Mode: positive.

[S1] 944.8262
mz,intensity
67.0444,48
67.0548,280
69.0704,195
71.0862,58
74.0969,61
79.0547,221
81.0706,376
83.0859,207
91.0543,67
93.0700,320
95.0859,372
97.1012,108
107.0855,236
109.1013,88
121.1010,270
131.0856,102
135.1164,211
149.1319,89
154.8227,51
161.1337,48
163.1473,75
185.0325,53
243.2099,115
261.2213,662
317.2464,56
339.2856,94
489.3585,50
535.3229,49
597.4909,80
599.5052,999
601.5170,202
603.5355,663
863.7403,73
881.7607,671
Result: Ion C59H110NO7+, likely [M+NH4]+ of C59H106O7; structure open. Confidence 0.87. tR 14.8 min.
Peak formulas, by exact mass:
- 67.0548 C5H7+
- 69.0704 C5H9+
- 71.0862 C5H11+
- 79.0547 C6H7+
- 81.0706 C6H9+
- 83.0859 C6H11+
- 91.0543 C7H7+
- 93.0700 C7H9+
- 95.0859 C7H11+
- 97.1012 C7H13+
- 107.0855 C8H11+
- 109.1013 C8H13+
- 121.1010 C9H13+
- 131.0856 C10H11+
- 135.1164 C10H15+
- 149.1319 C11H17+
- 161.1337 C12H17+
- 261.2213 C18H29O+
- 489.3585 C30H49O5+
- 599.5052 C39H67O4+
- 603.5355 C39H71O4+
- 881.7607 C57H101O6+ loss of C2H9NO

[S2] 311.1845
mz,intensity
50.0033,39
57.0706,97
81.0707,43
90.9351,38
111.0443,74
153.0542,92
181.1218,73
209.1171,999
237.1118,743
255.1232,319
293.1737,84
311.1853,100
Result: Ion C17H27O5+, likely [M+H]+ of C17H26O5; structure open. Confidence 0.88. tR 15.2 min.
Peak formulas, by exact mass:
- 57.0706 C4H9+
- 81.0707 C6H9+
- 111.0443 C6H7O2+
- 153.0542 C8H9O3+
- 209.1171 C12H17O3+
- 237.1118 C13H17O4+ loss of C4H10O
- 255.1232 C13H19O5+ loss of C4H8
- 311.1853 precursor

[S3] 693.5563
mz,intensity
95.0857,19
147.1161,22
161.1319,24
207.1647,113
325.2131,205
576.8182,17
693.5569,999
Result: A weak lead: CE 20:5, C47H74O2, [M+Na]+. Another ion of the same compound would help confirm this. Confidence 0.53. tR 15.7 min.
Peak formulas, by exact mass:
- 95.0857 C7H11+
- 161.1319 C12H17+
- 325.2131 C20H30NaO2+
- 693.5569 precursor

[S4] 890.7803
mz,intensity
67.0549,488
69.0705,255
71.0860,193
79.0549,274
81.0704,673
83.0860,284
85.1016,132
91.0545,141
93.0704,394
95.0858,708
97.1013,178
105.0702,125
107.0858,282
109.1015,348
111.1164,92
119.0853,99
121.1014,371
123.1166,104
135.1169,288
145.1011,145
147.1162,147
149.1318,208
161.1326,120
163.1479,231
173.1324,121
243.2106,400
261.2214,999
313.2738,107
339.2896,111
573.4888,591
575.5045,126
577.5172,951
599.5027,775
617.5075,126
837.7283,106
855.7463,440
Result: Tentative composition C55H104NO7+. tR 14.8 min.
Peak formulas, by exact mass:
- 67.0549 C5H7+
- 69.0705 C5H9+
- 71.0860 C5H11+
- 79.0549 C6H7+
- 81.0704 C6H9+
- 83.0860 C6H11+
- 85.1016 C6H13+
- 91.0545 C7H7+
- 93.0704 C7H9+
- 95.0858 C7H11+
- 97.1013 C7H13+
- 105.0702 C8H9+
- 107.0858 C8H11+
- 109.1015 C8H13+
- 111.1164 C8H15+
- 119.0853 C9H11+
- 121.1014 C9H13+
- 123.1166 C9H15+
- 135.1169 C10H15+
- 145.1011 C11H13+
- 161.1326 C12H17+
- 163.1479 C12H19+
- 173.1324 C13H17+
- 243.2106 C18H27+
- 261.2214 C18H29O+
- 313.2738 C19H37O3+
- 339.2896 C21H39O3+
- 573.4888 C37H65O4+
- 575.5045 C37H67O4+
- 855.7463 C55H99O6+ loss of H2O + NH3

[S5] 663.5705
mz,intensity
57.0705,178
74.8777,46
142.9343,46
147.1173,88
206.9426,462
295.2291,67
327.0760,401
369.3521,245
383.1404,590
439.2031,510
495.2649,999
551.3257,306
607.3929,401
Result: Ion formula C45H75O3+; adduct and structure open. This scan alone may not settle the call. Some main peaks are unassigned, so the spectrum may be mixed. tR 14.7 min.

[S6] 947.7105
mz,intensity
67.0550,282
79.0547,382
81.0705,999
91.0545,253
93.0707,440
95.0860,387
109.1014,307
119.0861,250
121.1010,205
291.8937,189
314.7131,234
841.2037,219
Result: Tentative composition C61H96NaO6+. Confidence 0.54. tR 15.0 min.
Peak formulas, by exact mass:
- 67.0550 C5H7+
- 79.0547 C6H7+
- 81.0705 C6H9+
- 91.0545 C7H7+
- 93.0707 C7H9+
- 95.0860 C7H11+
- 109.1014 C8H13+
- 119.0861 C9H11+
- 121.1010 C9H13+

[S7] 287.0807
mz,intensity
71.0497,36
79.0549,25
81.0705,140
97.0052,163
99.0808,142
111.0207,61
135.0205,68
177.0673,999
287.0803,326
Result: [M+H]+ of C9H20O6P2; a weak lead is CCC1(COP(C)(=O)OC)COP(C)(=O)OC1 or something close to it. Class: Organooxygen compounds. Confidence 0.53. tR 15.0 min.
Peak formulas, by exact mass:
- 81.0705 C6H9+
- 97.0052 CH6O3P+
- 99.0808 C6H11O+
- 111.0207 C2H8O3P+
- 135.0205 C4H8O3P+
- 177.0673 C7H14O3P+
- 287.0803 precursor
Possible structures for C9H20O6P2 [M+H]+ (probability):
- CCC1(COP(C)(=O)OC)COP(C)(=O)OC1: 0.46
- not listed: 0.54

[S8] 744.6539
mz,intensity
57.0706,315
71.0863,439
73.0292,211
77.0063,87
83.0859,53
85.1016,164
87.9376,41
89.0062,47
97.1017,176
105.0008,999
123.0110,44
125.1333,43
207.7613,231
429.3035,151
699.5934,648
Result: Ion C44H90NO5S+, likely [M+NH4]+ of C44H86O5S; structure open. Confidence 0.74. tR 14.9 min.
Peak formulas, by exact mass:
- 57.0706 C4H9+
- 71.0863 C5H11+
- 73.0292 C3H5O2+
- 77.0063 C2H5OS+
- 83.0859 C6H11+
- 85.1016 C6H13+
- 89.0062 C3H5OS+
- 97.1017 C7H13+
- 105.0008 C3H5O2S+
- 123.0110 C3H7O3S+
- 125.1333 C9H17+

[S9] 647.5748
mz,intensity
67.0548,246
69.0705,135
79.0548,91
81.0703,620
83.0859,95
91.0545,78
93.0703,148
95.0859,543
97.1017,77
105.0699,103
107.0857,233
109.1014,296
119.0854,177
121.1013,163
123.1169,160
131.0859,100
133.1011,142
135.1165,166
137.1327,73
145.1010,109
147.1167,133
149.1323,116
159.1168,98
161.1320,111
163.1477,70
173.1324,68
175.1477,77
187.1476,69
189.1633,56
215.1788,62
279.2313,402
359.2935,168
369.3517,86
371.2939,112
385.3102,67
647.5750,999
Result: A weak lead: CE 18:3, C45H74O2, [M+H]+. Confidence 0.58. tR 14.6 min.
Peak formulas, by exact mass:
- 67.0548 C5H7+
- 69.0705 C5H9+
- 79.0548 C6H7+
- 81.0703 C6H9+
- 83.0859 C6H11+
- 91.0545 C7H7+
- 93.0703 C7H9+
- 95.0859 C7H11+
- 97.1017 C7H13+
- 105.0699 C8H9+
- 107.0857 C8H11+
- 109.1014 C8H13+
- 119.0854 C9H11+
- 121.1013 C9H13+
- 123.1169 C9H15+
- 131.0859 C10H11+
- 133.1011 C10H13+
- 135.1165 C10H15+
- 137.1327 C10H17+
- 145.1010 C11H13+
- 147.1167 C11H15+
- 149.1323 C11H17+
- 159.1168 C12H15+
- 161.1320 C12H17+
- 163.1477 C12H19+
- 173.1324 C13H17+
- 175.1477 C13H19+
- 279.2313 C18H31O2+
- 369.3517 C27H45+
- 371.2939 C25H39O2+
- 385.3102 C26H41O2+
- 647.5750 precursor

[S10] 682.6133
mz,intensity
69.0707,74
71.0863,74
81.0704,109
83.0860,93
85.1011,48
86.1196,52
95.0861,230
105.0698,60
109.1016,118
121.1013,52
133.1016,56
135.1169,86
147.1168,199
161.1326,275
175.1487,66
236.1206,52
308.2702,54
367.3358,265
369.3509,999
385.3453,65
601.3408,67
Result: Probably CE 18:2;O, C45H76O3, as [M+NH4]+. Confidence 0.81. tR 15.0 min.
Peak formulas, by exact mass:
- 69.0707 C5H9+
- 71.0863 C5H11+
- 81.0704 C6H9+
- 83.0860 C6H11+
- 85.1011 C6H13+
- 95.0861 C7H11+
- 105.0698 C8H9+
- 109.1016 C8H13+
- 121.1013 C9H13+
- 133.1016 C10H13+
- 135.1169 C10H15+
- 147.1168 C11H15+
- 161.1326 C12H17+
- 175.1487 C13H19+
- 367.3358 C27H43+
- 369.3509 C27H45+

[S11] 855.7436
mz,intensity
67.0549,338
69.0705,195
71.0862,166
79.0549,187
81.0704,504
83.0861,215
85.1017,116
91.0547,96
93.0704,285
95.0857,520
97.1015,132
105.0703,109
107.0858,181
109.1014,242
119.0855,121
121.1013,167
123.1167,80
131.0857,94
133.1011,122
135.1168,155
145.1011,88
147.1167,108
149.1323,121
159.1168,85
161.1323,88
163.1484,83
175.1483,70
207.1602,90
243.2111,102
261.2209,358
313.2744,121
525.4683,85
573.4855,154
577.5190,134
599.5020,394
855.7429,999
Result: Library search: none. No formula scored well. Low-mass fragments fit 163.1484 C12H19+, 161.1323 C12H17+, 159.1168 C12H15+, 149.1323 C11H17+, 147.1167 C11H15+, 145.1011 C11H13+, 135.1168 C10H15+, 133.1011 C10H13+, 131.0857 C10H11+, 123.1167 C9H15+, 121.1013 C9H13+, 119.0855 C9H11+, 109.1014 C8H13+, 107.0858 C8H11+, 105.0703 C8H9+, 97.1015 C7H13+, 95.0857 C7H11+, 93.0704 C7H9+, 91.0547 C7H7+, 85.1017 C6H13+, 83.0861 C6H11+, 81.0704 C6H9+, 79.0549 C6H7+, 71.0862 C5H11+, 69.0705 C5H9+, 67.0549 C5H7+. Possible markers: 91.0547 (benzyl or tropylium). tR 14.8 min.

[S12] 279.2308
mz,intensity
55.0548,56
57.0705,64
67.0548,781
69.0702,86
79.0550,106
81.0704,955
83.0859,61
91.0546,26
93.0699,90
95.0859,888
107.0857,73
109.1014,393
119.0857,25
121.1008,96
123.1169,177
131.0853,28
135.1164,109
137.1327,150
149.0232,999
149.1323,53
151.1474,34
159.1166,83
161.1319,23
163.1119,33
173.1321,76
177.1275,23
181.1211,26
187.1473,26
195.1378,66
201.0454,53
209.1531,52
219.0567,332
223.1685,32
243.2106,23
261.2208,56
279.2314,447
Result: Ion formula C18H31O2+; adduct and structure open. Class: Fatty Acyls. Confidence 1.00. tR 14.6 min.
Peak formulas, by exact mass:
- 55.0548 C4H7+
- 57.0705 C4H9+
- 67.0548 C5H7+
- 69.0702 C5H9+
- 79.0550 C6H7+
- 81.0704 C6H9+
- 83.0859 C6H11+
- 93.0699 C7H9+
- 95.0859 C7H11+
- 107.0857 C8H11+
- 109.1014 C8H13+
- 121.1008 C9H13+
- 123.1169 C9H15+
- 135.1164 C10H15+
- 137.1327 C10H17+
- 149.1323 C11H17+
- 195.1378 C12H19O2+ loss of C6H12
- 209.1531 C13H21O2+ loss of C5H10
- 261.2208 C18H29O+ loss of H2O
- 279.2314 precursor

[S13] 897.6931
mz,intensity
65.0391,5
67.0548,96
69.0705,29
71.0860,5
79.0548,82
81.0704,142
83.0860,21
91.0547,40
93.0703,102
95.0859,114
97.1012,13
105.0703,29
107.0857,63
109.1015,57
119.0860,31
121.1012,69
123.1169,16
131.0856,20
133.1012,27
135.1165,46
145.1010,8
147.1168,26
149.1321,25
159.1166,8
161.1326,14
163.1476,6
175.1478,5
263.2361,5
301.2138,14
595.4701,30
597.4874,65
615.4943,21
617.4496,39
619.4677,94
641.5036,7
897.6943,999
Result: Ion C57H94NaO6+, likely [M+Na]+ of C57H94O6; structure open. Class: Glycerolipids. Confidence 0.93. tR 14.9 min.
Peak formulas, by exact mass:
- 67.0548 C5H7+
- 69.0705 C5H9+
- 79.0548 C6H7+
- 81.0704 C6H9+
- 83.0860 C6H11+
- 91.0547 C7H7+
- 93.0703 C7H9+
- 95.0859 C7H11+
- 97.1012 C7H13+
- 105.0703 C8H9+
- 107.0857 C8H11+
- 109.1015 C8H13+
- 119.0860 C9H11+
- 121.1012 C9H13+
- 123.1169 C9H15+
- 131.0856 C10H11+
- 133.1012 C10H13+
- 135.1165 C10H15+
- 145.1010 C11H13+
- 147.1168 C11H15+
- 149.1321 C11H17+
- 159.1166 C12H15+
- 161.1326 C12H17+
- 301.2138 C18H30NaO2+
- 595.4701 C37H64NaO4+
- 897.6943 precursor

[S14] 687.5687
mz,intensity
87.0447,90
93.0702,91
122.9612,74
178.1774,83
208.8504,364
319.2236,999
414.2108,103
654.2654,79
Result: Tentative composition C45H76NaO3+. This scan alone may not settle the call. tR 15.0 min.

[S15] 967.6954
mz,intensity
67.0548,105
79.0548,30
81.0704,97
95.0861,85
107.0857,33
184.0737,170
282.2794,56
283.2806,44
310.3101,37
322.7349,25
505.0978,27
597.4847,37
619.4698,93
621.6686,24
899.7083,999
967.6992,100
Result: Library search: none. No formula scored well. Low-mass fragments fit 95.0861 C7H11+, 81.0704 C6H9+, 67.0548 C5H7+. tR 15.2 min.

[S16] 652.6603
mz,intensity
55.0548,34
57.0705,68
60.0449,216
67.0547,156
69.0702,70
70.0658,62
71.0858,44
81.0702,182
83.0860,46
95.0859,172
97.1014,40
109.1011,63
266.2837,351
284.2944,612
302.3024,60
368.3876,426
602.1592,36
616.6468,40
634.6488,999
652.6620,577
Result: Probably Cer 42:0;O2, C42H85NO3, as [M+H]+. Confidence 0.72. tR 15.1 min.
Peak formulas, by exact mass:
- 57.0705 C4H9+
- 60.0449 C2H6NO+
- 67.0547 C5H7+
- 69.0702 C5H9+
- 70.0658 C4H8N+
- 71.0858 C5H11+
- 81.0702 C6H9+
- 83.0860 C6H11+
- 95.0859 C7H11+
- 109.1011 C8H13+
- 266.2837 C18H36N+
- 284.2944 C18H38NO+
- 634.6488 C42H84NO2+ loss of H2O
- 652.6620 precursor

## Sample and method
Source: Homo sapiens
Instrument: Q-Exactive HF
Treatment: before mindfulness training (control)
Time: before training
Data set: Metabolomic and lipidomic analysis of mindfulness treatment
